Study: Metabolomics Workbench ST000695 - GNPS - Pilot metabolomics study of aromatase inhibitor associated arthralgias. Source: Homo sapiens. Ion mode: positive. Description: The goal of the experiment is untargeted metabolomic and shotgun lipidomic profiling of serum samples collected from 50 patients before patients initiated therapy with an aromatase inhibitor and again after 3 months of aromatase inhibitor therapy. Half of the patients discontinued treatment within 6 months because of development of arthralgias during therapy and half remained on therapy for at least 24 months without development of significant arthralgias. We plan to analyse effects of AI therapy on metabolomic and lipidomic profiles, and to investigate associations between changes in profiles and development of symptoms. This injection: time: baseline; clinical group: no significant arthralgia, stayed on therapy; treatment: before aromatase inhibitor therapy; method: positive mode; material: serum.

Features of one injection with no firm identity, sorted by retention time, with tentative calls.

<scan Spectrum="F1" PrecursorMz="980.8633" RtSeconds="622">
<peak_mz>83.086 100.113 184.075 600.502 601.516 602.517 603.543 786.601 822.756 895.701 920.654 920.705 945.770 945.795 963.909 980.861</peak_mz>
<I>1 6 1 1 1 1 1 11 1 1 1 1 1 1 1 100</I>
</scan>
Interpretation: Ion formula probably C63H114NO6+. A better scan would help confirm this.

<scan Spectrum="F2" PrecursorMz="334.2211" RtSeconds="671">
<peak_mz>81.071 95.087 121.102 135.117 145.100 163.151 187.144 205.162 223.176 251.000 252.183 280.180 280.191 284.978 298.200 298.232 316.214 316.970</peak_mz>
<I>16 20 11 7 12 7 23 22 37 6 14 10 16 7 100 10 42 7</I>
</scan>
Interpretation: Precursor loses 2 H2O to 298.200, 3 H2O to 280.191. Low-mass fragments fit 135.117 C10H15+, 121.102 C9H13+. No formula scored well. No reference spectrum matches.

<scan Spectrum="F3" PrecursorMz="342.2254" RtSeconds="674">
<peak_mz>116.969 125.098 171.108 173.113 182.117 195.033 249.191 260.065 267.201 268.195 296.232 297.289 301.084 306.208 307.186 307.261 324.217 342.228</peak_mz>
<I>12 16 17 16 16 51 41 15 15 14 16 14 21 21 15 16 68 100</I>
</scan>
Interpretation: Precursor loses H2O to 324.217. Ion formula probably C18H32NO5+. May be an in-source fragment.
